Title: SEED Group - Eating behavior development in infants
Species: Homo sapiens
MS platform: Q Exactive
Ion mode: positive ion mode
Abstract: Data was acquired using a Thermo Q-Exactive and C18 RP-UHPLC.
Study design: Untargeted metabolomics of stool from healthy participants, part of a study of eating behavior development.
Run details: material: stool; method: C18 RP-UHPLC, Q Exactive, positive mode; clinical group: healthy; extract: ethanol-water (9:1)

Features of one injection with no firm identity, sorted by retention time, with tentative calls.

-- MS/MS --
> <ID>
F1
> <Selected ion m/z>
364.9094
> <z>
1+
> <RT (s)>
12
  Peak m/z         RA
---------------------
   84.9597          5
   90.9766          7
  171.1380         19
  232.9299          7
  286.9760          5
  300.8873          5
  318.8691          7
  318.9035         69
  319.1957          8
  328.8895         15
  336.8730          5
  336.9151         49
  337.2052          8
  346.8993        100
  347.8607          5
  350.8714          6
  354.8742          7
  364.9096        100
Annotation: Reads as inorganic or metal-containing ion.

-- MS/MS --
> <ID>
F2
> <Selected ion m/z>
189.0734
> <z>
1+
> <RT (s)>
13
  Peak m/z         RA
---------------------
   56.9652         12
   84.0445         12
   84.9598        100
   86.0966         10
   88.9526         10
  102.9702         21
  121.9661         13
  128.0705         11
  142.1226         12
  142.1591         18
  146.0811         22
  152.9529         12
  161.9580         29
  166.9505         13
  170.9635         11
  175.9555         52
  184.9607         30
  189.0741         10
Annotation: By mass alone: 84.0445 C4H6NO+.

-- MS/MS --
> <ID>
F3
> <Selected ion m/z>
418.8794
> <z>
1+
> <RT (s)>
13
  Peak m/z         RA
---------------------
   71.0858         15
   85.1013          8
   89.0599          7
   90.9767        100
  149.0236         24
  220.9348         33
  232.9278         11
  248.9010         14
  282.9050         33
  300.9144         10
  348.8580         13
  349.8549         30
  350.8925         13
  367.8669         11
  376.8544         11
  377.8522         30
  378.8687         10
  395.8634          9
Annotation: Reads as inorganic or metal-containing ion.

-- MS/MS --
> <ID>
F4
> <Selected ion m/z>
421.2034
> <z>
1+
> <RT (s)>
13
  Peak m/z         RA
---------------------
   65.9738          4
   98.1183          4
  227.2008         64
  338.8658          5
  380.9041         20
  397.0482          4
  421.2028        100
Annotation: Ion C17H34NaO10+, likely [M+Na]+ of C17H34O10; structure open. Another ion of the same compound would help confirm this.
Peak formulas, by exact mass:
  227.2008: C14H27O2+
  421.2028: C17H34NaO10+ (precursor)

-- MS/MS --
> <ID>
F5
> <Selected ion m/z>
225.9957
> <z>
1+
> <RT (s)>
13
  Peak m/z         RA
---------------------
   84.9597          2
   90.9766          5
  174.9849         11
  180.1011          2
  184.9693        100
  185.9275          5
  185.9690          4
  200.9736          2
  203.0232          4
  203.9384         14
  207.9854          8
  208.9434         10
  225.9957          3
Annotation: Reads as inorganic or metal-containing ion.

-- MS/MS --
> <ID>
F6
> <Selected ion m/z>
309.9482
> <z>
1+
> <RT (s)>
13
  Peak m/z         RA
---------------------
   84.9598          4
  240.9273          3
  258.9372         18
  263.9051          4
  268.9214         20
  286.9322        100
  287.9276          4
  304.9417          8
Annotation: Reads as inorganic or metal-containing ion.

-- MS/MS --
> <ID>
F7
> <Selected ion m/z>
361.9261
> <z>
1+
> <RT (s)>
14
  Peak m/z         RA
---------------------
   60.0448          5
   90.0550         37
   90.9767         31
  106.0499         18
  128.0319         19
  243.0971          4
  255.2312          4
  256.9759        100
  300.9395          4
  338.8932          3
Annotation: Reads as inorganic or metal-containing ion. This scan alone may not settle the call.

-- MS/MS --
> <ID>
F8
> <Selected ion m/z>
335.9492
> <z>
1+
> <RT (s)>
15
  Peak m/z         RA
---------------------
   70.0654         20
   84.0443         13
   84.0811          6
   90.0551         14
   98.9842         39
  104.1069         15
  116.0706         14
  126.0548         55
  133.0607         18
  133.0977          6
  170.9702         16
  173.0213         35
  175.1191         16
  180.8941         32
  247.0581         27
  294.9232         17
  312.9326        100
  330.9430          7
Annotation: Reads as inorganic or metal-containing ion. This scan alone may not settle the call.

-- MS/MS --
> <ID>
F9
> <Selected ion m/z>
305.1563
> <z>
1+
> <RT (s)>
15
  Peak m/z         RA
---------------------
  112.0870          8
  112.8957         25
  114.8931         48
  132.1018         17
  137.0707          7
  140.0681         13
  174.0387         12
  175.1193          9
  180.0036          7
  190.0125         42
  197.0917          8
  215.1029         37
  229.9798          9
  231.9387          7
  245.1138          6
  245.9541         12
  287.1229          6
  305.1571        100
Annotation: The ion is C12H26NaO7+. Another ion of the same compound would help confirm this.

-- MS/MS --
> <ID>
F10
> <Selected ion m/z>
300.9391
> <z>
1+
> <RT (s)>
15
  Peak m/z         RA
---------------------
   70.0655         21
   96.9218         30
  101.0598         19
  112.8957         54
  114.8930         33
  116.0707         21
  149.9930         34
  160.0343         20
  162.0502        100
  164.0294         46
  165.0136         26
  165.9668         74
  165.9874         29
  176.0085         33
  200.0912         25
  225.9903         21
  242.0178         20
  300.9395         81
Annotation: Reads as inorganic or metal-containing ion. This scan alone may not settle the call.

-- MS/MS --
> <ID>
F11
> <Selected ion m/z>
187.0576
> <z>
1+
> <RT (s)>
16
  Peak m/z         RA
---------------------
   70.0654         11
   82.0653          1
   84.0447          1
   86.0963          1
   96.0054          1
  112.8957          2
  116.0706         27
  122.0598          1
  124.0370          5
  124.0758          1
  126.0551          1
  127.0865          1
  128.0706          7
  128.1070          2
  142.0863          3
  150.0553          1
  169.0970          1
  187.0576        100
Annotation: Not annotated.

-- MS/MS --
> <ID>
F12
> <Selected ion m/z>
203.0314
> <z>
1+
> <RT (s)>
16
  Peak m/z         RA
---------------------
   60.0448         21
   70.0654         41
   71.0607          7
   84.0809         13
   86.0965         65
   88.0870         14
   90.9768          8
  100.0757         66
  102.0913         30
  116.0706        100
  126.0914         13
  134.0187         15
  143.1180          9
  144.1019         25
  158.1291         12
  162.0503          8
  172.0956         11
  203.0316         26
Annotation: By mass alone: 71.0607 C3H7N2+, 70.0654 C4H8N+, 60.0448 C2H6NO+. Often a marker: 70.0654 (proline immonium); isomers are possible.

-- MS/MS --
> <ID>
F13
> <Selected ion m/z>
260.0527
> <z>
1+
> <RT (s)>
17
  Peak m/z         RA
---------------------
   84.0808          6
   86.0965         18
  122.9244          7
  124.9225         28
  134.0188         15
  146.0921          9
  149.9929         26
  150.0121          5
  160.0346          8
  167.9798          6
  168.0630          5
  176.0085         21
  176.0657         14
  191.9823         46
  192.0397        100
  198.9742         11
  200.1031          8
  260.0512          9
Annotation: Best ion formula, uncertain: C8H15KNO6+. Another ion of the same compound would help confirm this.

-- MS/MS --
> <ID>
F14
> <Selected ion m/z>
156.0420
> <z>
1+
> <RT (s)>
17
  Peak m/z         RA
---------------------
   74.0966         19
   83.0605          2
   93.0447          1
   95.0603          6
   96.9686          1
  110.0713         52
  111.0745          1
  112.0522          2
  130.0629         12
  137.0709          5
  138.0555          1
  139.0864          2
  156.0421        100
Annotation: Unknown.

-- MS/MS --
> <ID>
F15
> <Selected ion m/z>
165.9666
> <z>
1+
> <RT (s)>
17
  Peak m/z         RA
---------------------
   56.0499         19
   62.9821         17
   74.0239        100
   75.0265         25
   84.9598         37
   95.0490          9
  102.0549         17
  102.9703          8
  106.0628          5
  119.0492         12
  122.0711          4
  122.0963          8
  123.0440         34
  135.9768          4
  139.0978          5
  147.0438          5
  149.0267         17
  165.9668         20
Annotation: Not annotated.

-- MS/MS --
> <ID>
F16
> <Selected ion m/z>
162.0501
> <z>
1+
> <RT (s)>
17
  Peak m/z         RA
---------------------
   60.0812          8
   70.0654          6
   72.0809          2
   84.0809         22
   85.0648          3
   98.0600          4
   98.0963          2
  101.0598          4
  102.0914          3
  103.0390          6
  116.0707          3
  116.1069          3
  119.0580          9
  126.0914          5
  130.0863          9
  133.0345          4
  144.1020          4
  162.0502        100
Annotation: Unknown.

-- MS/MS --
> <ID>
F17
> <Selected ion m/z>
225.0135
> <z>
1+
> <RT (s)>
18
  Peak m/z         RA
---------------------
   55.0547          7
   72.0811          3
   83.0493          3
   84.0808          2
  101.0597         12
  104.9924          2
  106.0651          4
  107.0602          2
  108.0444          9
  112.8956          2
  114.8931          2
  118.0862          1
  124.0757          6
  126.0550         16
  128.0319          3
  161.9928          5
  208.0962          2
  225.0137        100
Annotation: Best ion formula, uncertain: C4H11NaO7P+. This scan alone may not settle the call.

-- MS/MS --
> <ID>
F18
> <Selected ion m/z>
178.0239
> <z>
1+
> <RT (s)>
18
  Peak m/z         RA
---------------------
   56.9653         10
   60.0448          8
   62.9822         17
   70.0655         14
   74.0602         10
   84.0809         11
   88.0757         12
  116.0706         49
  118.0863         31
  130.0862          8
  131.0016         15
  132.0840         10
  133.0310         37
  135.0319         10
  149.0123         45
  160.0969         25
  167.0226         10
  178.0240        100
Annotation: No annotation.

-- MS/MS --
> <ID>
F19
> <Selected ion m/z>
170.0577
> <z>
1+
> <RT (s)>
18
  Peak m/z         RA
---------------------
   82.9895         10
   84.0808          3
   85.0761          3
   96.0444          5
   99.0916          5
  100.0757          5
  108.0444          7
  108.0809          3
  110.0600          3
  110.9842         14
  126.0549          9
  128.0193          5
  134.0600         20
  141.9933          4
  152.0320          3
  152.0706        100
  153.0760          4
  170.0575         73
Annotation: Best ion formula, uncertain: C6H13KNO2+. Another ion of the same compound would help confirm this.

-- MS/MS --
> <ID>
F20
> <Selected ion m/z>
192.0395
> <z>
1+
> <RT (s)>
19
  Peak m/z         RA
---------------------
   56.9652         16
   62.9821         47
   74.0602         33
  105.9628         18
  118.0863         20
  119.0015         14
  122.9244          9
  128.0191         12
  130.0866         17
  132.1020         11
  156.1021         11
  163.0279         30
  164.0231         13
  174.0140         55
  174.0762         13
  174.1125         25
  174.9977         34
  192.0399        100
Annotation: No confident match or formula.

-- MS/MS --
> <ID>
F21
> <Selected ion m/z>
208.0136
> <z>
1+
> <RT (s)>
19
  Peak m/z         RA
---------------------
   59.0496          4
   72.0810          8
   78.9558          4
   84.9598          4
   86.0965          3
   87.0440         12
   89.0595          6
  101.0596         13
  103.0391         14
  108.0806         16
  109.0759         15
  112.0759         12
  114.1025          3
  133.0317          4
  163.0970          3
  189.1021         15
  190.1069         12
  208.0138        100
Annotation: Reads as inorganic or metal-containing ion. This scan alone may not settle the call.

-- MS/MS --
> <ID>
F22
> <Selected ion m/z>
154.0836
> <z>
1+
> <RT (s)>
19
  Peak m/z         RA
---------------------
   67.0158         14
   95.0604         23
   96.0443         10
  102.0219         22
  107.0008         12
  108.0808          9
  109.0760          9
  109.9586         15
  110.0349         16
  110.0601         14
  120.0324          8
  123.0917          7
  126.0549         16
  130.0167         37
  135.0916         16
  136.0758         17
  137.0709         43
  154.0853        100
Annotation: Best ion formula, uncertain: C6H13NNaO2+. This scan alone may not settle the call.

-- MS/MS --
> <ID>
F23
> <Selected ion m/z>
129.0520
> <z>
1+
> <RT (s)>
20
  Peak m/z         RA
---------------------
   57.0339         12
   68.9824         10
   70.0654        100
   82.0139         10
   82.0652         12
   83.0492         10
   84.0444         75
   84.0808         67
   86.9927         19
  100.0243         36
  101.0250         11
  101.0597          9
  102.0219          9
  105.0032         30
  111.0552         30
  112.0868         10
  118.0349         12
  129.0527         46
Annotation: By mass alone: 84.0444 C4H6NO+, 57.0339 C3H5O+. Often a marker: 84.0444 (glutamate or glutamine fragment); isomers are possible.

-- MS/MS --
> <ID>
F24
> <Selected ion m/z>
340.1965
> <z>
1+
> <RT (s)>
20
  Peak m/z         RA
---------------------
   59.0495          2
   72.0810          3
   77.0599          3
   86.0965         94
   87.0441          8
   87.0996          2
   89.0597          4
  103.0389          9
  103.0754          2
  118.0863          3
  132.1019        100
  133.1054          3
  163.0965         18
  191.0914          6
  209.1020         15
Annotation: Best ion formula, uncertain: C14H30NO8+.
Peak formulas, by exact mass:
  86.0965: C5H12N+
  87.0441: C4H7O2+
  103.0389: C4H7O3+
  132.1019: C6H14NO2+
  163.0965: C7H15O4+
  191.0914: C8H15O5+
  209.1020: C8H17O6+

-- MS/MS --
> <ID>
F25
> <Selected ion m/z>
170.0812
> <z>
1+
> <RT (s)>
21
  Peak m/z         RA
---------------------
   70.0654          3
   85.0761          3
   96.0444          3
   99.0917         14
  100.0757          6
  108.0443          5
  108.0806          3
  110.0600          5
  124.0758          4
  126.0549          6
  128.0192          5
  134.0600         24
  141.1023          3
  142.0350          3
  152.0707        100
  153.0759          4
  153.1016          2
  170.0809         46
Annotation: [M+H]+ of C8H11NO3, probably pyridoxine, Cc1ncc(CO)c(CO)c1O.
Peak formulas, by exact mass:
  100.0757: C5H10NO+ (C3H2O2 lost)
  108.0443: C6H6NO+ (C2H6O2 lost)
  110.0600: C6H8NO+ (C2H4O2 lost)
  126.0549: C6H8NO2+ (C2H4O lost)
  134.0600: C8H8NO+ (2 H2O lost)
  152.0707: C8H10NO2+ (H2O lost)
  170.0809: C8H12NO3+ (precursor)
Possible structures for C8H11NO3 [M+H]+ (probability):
  77% pyridoxine, Cc1ncc(CO)c(CO)c1O
  23% none of these
